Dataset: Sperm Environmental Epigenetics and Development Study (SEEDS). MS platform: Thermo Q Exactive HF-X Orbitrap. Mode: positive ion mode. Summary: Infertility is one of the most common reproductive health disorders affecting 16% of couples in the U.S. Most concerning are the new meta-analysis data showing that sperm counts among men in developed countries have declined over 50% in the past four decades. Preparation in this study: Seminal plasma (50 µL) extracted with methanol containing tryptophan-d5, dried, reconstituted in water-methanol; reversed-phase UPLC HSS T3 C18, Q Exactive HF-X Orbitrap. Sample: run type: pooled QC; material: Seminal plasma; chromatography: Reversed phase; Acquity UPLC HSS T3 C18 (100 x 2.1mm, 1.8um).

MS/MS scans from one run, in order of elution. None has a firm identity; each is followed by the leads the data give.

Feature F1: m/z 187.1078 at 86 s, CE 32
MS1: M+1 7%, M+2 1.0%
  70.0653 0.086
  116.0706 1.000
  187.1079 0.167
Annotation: Tentatively Alanyl-proline, CC(N)C(=O)N1CCCC1C(=O)O or a related isomer (C8H14N2O3, [M+H]+). Class: Carboxylic acids and derivatives. Confidence 0.69.
Ranked candidates for C8H14N2O3 [M+H]+: Alanyl-proline, CC(N)C(=O)N1CCCC1C(=O)O (0.69); 1-[2-(methylamino)acetyl]pyrrolidine-2-carboxylic acid, CNCC(=O)N1CCCC1C(=O)O (0.03); none of these (0.28)
Fragment ions: 70.0653 C4H8N+; 116.0706 C5H10NO2+; 187.1079 C8H15N2O3+ precursor

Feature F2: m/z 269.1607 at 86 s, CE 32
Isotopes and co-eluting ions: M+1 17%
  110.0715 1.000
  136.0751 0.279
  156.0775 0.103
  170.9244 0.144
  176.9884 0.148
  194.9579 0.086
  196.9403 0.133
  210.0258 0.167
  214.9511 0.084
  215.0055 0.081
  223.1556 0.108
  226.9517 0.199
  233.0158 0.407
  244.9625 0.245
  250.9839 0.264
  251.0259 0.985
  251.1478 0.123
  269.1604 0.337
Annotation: Tentatively Histidinyl-Isoleucine, CCC(C)C(NC(=O)C(N)Cc1c[nH]cn1)C(=O)O or a related isomer (C12H20N4O3, [M+H]+). Some main peaks are unassigned, so the spectrum may be mixed.

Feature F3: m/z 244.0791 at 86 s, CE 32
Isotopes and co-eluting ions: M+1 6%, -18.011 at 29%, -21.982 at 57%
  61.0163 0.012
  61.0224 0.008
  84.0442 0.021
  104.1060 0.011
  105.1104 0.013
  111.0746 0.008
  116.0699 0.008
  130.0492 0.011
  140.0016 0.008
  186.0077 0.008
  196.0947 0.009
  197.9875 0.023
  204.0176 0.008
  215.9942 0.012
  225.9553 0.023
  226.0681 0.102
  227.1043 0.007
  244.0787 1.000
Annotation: Best ion formula, uncertain: C8H15NNaO6+. Confidence 0.71.
Fragment ions: 84.0442 C4H6NO+; 116.0699 C5H10NO2+; 130.0492 C5H8NO3+; 226.0681 C8H13NNaO5+; 244.0787 C8H15NNaO6+ precursor
